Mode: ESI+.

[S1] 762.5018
762.5063,5571(C41H74NNaO8P+ (precursor)) 719.4949,1548(C40H73NaO7P+ loss of HNCO) 719.4487,1393(C38H67NNaO8P+•) 626.5207,1528(C39H71NaO4+•) 625.5229,9999 624.5057,1837 623.5098,3850 622.4734,1760 621.4888,2746 599.5207,1238
598.3070,1199 480.3169,1450 383.3376,1470 339.2903,5395(C21H39O3+) 331.2203,1199 289.2198,1160 282.2777,1257(C18H36NO+) 273.2601,1432 265.2580,2243 239.2390,1354
200.1201,1721 185.0780,1992 184.0742,8393 175.1353,1915(C12H17N+•) 164.0088,1972(C2H8NNaO4P+) 149.1336,1470 147.1151,1605 137.1032,1334 133.0917,1277 125.0357,1180
120.9661,1277 117.0908,1141(C6H13O2+) 115.0541,1180(C9H7+) 109.1005,1470(C8H13+) 107.0820,1721 89.0668,1160
-> Tentative composition C41H74NNaO8P+. This ion alone may not settle the call. Estimated probability 0.81. RT 10.1 min.

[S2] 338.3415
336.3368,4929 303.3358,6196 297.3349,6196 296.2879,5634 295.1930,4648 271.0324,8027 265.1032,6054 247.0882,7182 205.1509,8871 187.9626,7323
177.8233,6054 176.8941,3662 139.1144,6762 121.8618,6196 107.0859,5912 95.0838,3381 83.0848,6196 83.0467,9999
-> Tentative composition C22H44NO+. The call may need more than this one scan. Much of the strong signal is not assigned to this ion. RT 10.3 min.

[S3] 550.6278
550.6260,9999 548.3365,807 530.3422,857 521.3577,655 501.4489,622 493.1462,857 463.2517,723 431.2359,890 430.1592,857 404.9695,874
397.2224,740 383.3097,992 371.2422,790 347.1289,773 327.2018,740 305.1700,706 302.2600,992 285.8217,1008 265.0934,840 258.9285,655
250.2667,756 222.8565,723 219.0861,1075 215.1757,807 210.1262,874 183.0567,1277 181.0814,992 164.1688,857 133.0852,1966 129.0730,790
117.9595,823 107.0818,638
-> Tentative composition C38H80N+. RT 9.7 min.

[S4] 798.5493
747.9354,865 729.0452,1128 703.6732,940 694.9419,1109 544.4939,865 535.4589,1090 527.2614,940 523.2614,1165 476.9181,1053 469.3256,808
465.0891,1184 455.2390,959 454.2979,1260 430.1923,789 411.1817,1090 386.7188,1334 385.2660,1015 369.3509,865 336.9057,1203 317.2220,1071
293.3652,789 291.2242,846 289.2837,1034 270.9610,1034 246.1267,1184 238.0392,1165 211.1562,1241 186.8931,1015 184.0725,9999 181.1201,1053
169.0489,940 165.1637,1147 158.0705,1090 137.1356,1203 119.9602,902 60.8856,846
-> By mass alone: 165.1637 C12H21+, 158.0705 C9H8N3+. RT 8.8 min.

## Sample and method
Organism: Mus musculus
Acquired on: maXis
Sample metadata: extract: methanol-water (1:1); genotype: specific pathogen free; method: extraction methanol-water (1:1); C18 positive ESI; sex: female; health: healthy
Data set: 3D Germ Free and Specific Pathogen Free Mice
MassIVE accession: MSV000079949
